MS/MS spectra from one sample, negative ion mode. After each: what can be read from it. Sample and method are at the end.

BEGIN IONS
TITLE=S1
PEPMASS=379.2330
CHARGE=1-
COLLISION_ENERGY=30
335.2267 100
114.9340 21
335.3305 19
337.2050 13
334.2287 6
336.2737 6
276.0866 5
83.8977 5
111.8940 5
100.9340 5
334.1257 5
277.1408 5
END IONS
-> Ion formula probably C18H35O8-. This ion alone may not settle the call. Some main peaks are unassigned, so the spectrum may be mixed. RT 7.0 min.

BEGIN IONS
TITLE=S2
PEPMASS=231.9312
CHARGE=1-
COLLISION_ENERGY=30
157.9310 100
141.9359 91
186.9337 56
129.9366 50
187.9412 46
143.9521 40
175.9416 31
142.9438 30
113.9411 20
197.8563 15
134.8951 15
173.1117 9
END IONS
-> Reads as inorganic or metal-containing ion. RT 7.0 min.

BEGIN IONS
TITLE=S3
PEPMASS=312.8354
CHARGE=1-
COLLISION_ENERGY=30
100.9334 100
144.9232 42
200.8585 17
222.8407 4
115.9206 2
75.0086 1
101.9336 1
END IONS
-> Reads as inorganic or metal-containing ion. RT 7.0 min.

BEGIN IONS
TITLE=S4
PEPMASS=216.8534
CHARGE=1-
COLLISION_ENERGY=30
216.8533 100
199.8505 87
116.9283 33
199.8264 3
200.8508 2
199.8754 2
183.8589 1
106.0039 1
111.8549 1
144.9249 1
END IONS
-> Reads as inorganic or metal-containing ion. RT 7.0 min.

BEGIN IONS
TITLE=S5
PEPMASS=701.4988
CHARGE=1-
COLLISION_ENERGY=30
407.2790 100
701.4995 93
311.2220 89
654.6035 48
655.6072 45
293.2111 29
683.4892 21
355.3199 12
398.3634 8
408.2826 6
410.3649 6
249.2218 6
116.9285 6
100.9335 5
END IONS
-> Likely formula C42H70O8 ([M-H]-, ion C42H69O8-). RT 7.0 min.
Peak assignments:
- 249.2218 = C17H29O-
- 293.2111 = C18H29O3-
- 311.2220 = C18H31O4-
- 407.2790 = C24H39O5-
- 683.4892 = C42H67O7- (H2O lost)
- 701.4995 = C42H69O8- precursor
Ranked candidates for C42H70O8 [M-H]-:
- CC(CCC(=O)O)C1CCC2C3C(O)CC4CC(OC(=O)CCCCCCCC=CCCCCCCCC(=O)O)CCC4(C)C3CC(O)C12C (in silico): 0.16
- something else: 0.84

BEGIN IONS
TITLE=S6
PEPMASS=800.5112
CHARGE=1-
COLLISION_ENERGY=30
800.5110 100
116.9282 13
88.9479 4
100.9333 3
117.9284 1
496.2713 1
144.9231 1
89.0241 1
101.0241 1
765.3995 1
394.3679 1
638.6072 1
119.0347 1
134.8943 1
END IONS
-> Small ions: 119.0347 C4H7O4-, 101.0241 C4H5O3-, 89.0241 C3H5O3-. RT 7.0 min.

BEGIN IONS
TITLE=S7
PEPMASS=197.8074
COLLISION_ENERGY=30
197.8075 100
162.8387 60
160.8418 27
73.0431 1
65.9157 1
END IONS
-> Reads as inorganic or metal-containing ion. RT 7.0 min.

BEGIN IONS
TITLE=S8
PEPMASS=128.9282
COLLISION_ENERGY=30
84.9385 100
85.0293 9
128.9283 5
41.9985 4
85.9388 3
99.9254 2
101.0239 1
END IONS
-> Reads as inorganic or metal-containing ion. RT 7.0 min.

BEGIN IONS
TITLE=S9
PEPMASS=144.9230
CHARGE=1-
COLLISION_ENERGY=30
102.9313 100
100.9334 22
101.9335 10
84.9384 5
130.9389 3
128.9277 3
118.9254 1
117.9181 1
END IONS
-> Reads as inorganic or metal-containing ion. RT 7.0 min.

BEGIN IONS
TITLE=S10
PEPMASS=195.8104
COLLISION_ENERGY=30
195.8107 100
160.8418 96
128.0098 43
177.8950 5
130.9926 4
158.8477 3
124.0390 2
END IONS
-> Reads as inorganic or metal-containing ion. A better scan would help confirm this. RT 7.0 min.

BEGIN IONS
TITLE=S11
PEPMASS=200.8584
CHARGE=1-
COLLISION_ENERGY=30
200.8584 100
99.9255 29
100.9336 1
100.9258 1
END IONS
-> Reads as inorganic or metal-containing ion. A better scan would help confirm this. RT 7.0 min.

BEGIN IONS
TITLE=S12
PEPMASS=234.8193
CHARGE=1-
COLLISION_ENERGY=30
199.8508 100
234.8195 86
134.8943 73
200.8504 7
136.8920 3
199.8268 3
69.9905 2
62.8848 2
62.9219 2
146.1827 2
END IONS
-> Reads as inorganic or metal-containing ion. RT 7.0 min.

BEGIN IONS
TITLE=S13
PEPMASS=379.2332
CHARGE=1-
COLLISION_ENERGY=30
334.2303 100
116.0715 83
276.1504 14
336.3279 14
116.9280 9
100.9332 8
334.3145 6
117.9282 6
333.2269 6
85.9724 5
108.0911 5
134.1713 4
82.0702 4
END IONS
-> Ion formula probably C18H35O8-. This ion alone may not settle the call. Some main peaks are unassigned, so the spectrum may be mixed. RT 7.0 min.

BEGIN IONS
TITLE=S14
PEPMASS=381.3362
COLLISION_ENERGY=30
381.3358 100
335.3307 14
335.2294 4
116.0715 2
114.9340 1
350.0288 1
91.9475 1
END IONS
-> Ion formula probably C24H45O3-. A better scan would help confirm this. RT 7.1 min.
Peak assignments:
- 335.3307 = C23H43O- (CH2O2 lost)
- 381.3358 = C24H45O3- precursor

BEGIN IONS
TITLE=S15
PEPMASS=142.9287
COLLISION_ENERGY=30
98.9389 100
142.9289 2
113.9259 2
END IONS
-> Reads as inorganic or metal-containing ion. A better scan would help confirm this. RT 7.1 min.

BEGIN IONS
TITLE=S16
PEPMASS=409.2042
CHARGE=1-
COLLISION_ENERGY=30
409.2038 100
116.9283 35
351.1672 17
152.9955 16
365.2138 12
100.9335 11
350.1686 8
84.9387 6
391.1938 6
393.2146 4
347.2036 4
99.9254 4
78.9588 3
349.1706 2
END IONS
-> Neutral losses: H2O to 391.1938, CO2 to 365.2138. RT 7.1 min.

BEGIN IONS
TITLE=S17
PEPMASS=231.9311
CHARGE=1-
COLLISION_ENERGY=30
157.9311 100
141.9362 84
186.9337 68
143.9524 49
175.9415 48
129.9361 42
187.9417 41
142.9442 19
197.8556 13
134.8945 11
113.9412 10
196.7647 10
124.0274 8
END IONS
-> Reads as inorganic or metal-containing ion. RT 7.1 min.

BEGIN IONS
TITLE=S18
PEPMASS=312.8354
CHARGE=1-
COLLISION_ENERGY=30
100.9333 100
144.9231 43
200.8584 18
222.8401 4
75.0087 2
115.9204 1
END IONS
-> Reads as inorganic or metal-containing ion. RT 7.1 min.

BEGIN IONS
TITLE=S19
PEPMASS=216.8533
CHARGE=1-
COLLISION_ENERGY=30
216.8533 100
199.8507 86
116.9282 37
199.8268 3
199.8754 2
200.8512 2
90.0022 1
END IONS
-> Reads as inorganic or metal-containing ion. RT 7.1 min.

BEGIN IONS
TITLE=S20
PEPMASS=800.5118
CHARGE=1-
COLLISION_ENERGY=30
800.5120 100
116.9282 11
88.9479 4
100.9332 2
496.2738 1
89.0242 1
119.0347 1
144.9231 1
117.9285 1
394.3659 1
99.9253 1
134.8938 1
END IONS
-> Small ions: 119.0347 C4H7O4-, 89.0242 C3H5O3-. RT 7.1 min.

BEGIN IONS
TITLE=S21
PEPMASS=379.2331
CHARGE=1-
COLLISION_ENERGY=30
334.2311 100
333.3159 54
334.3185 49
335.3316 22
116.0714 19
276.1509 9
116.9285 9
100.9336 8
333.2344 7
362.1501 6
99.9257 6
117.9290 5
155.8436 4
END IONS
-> Ion formula probably C18H35O8-. This ion alone may not settle the call. RT 7.1 min.

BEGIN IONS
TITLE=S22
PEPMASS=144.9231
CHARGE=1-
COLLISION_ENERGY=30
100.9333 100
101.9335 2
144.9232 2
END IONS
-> Reads as inorganic or metal-containing ion. A better scan would help confirm this. RT 7.1 min.

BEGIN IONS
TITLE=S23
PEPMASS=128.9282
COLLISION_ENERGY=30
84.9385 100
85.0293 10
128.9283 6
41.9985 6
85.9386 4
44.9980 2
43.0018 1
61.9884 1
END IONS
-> Reads as inorganic or metal-containing ion. RT 7.1 min.

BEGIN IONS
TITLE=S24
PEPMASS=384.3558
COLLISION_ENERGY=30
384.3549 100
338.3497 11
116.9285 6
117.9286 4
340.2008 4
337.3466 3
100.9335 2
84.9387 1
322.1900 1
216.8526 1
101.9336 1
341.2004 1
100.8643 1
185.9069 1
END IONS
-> The ion is C24H47O3-. What was isolated is the M+1 isotope of that ion. RT 7.1 min.

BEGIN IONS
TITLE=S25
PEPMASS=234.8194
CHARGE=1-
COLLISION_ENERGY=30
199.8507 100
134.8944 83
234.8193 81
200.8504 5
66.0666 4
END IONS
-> Reads as inorganic or metal-containing ion. RT 7.1 min.

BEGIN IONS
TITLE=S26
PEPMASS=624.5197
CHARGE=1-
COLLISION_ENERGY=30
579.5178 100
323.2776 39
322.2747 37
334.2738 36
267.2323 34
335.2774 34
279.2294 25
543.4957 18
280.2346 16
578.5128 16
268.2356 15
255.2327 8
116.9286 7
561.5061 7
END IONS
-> The ion is C37H70NO6-. RT 7.1 min.

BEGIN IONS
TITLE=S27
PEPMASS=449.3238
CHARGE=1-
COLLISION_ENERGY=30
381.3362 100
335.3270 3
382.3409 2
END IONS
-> A weak lead: FA 24:1;O, C24H46O3, [M-H+HCOONa]-. This ion alone may not settle the call. RT 7.1 min.
Peak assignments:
- 381.3362 = C24H45O3- (CHNaO2 lost)

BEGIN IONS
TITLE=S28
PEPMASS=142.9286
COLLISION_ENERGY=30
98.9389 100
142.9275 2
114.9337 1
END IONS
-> Reads as inorganic or metal-containing ion. A better scan would help confirm this. RT 7.1 min.

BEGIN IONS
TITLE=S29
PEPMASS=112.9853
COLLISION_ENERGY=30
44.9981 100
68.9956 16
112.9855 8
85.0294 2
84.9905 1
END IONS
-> Ion formula probably C2F3O2-. Some main peaks are unassigned, so the spectrum may be mixed. RT 7.1 min.

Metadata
Species: Mus musculus
Instrument: Thermo Orbitrap Exploris 120
Study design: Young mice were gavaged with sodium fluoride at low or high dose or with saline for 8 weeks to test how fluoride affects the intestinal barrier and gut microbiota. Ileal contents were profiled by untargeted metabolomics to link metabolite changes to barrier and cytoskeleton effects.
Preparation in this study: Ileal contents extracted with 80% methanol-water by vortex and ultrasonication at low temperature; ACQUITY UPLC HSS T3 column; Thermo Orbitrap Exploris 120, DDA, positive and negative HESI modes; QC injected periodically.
Dose: 24 mg/kg
Strain: C57BL/6J
Extract: 80% methanol-water
Time: 8 weeks
Treatment: sodium fluoride (gavage)
Material: ileal contents
Data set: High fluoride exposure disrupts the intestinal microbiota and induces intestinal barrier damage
